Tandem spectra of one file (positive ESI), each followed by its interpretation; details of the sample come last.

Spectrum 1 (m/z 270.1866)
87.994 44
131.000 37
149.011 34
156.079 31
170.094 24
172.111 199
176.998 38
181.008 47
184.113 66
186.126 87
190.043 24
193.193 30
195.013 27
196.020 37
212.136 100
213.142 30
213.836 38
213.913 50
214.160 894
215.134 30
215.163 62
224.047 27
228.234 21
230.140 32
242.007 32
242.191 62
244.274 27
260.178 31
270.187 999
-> Ion C18H24NO+, likely [M+H]+ of C18H23NO; structure open. This scan alone may not settle the call. Elutes at 535 s.
Peak formulas, by exact mass: 184.113: C13H14N+ (C5H10O lost); 214.160: C15H20N+ (C3H4O lost); 242.191: C17H24N+ (CO lost); 270.187: C18H24NO+ (precursor)

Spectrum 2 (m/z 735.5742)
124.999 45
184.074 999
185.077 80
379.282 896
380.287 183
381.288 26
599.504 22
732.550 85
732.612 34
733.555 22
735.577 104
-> Formula candidates: C39H79N2O10+, score 0.08. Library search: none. Elutes at 617 s.

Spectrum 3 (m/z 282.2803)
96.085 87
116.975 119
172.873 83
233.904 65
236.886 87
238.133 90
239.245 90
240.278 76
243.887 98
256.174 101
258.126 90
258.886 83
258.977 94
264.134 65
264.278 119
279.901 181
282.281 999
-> Tentative composition C18H36NO+. This scan alone may not settle the call. Elutes at 682 s.

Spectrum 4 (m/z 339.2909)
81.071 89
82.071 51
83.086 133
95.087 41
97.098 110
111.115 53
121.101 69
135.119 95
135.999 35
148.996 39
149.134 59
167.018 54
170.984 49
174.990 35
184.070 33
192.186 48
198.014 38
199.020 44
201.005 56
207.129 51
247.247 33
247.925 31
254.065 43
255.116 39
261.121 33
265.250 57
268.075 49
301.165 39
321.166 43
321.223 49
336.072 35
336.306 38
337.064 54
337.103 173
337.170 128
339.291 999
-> Tentative composition C21H39O3+. Elutes at 616 s.

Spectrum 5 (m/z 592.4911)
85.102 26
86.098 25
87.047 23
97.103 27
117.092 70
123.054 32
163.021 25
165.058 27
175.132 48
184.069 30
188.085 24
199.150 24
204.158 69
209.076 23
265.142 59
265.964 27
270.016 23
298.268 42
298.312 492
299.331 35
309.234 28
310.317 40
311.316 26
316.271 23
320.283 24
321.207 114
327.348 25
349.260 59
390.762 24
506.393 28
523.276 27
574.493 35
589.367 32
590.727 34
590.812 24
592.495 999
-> Tentative composition C36H66NO5+. This scan alone may not settle the call. Elutes at 632 s.
Peak formulas, by exact mass: 85.102: C6H13+; 117.092: C6H13O2+; 175.132: C9H19O3+; 204.158: C10H22NO3+; 298.312: C19H40NO+; 299.331: C20H43O+; 321.207: C19H29O4+; 349.260: C21H35NO3+•; 592.495: C36H66NO5+ (precursor)

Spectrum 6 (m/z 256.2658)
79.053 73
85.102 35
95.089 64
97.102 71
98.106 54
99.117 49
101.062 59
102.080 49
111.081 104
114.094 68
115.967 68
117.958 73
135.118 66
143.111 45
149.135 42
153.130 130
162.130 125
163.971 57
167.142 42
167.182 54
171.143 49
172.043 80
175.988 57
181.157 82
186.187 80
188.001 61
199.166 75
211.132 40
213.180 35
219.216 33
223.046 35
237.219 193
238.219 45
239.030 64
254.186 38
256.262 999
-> Tentative composition C16H34NO+. This scan alone may not settle the call. Elutes at 595 s.

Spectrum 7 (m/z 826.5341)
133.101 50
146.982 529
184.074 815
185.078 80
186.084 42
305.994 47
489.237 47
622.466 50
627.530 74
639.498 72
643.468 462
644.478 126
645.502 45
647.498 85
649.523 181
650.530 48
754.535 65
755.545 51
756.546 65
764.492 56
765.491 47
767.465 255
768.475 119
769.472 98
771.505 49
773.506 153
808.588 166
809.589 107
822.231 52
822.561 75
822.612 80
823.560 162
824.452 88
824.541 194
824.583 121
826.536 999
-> Tentative composition C48H77NO8P+. This scan alone may not settle the call. Elutes at 783 s.
Peak formulas, by exact mass: 133.101: C10H13+; 184.074: C5H15NO4P+; 765.491: C46H70O7P+ (C2H7NO lost); 767.465: C45H68O8P+ (C3H9N lost); 768.475: C45H69O8P+•; 769.472: C44H68NO8P+•; 826.536: C48H77NO8P+ (precursor)

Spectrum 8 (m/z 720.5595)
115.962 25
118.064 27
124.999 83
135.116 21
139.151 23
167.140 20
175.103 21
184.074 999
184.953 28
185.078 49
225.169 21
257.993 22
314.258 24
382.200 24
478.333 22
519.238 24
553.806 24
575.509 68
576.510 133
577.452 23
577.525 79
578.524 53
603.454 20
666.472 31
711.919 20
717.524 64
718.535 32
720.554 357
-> Probably PC 31:0, C39H78NO8P, as [M+H]+. Elutes at 655 s.
Peak formulas, by exact mass: 124.999: C2H6O4P+; 184.074: C5H15NO4P+; 576.510: C33H71NO4P+; 578.524: C33H73NO4P+; 720.554: C39H79NO8P+ (precursor)

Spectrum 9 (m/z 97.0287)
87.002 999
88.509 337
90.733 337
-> Tentative composition C5H5O2+. This scan alone may not settle the call. Elutes at 809 s.

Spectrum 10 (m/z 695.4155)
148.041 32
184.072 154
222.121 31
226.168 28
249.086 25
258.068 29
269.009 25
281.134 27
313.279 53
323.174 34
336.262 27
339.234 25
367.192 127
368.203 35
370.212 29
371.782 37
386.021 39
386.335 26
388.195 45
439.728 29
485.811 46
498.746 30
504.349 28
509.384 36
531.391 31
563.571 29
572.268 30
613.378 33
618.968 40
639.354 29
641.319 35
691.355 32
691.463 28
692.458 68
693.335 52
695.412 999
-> Precursor loses C4H8 to 639.354. No confident formula. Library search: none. Elutes at 606 s.

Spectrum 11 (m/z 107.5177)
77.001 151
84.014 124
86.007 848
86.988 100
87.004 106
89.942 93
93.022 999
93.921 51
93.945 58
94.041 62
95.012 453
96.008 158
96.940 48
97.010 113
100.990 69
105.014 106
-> No confident formula. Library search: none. Elutes at 818 s.

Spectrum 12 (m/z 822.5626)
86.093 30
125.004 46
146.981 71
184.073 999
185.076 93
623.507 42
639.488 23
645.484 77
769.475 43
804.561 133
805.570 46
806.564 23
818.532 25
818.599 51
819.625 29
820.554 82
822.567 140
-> [M+H]+ of PC 38:6;O, C46H80NO9P. This scan alone may not settle the call. Elutes at 696 s.
Peak formulas, by exact mass: 184.073: C5H15NO4P+; 822.567: C46H81NO9P+ (precursor)

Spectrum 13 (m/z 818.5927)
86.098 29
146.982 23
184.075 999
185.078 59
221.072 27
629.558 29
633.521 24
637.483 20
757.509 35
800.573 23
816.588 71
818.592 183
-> Probably PC 36:2;O2, C44H84NO10P, as [M+H]+. This scan alone may not settle the call. Elutes at 717 s.

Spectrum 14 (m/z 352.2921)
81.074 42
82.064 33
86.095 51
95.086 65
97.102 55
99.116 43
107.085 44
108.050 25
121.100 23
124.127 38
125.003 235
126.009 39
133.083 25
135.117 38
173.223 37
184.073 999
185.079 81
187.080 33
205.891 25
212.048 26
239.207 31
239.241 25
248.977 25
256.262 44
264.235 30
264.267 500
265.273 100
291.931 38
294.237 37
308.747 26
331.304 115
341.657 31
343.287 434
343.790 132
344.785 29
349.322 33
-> Small ions: 97.102 C7H13+, 95.086 C7H11+. No confident formula. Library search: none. Elutes at 612 s.

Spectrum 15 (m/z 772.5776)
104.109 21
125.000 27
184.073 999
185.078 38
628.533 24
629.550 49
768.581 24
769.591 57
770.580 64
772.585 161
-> Tentative composition C43H81NO8P+. What was isolated is the M+2 isotope of that ion. Elutes at 737 s.

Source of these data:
Organism: Mus musculus
Acquired on: Bruker impact HD (Q-TOF)
Study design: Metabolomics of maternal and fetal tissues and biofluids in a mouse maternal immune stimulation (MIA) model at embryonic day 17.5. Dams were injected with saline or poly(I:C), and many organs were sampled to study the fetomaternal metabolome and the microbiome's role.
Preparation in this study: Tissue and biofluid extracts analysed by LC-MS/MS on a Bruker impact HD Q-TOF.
Sample: time: embryonic day 17.5; treatment: poly(I:C) (maternal immune stimulation); material: fetal liver
Project: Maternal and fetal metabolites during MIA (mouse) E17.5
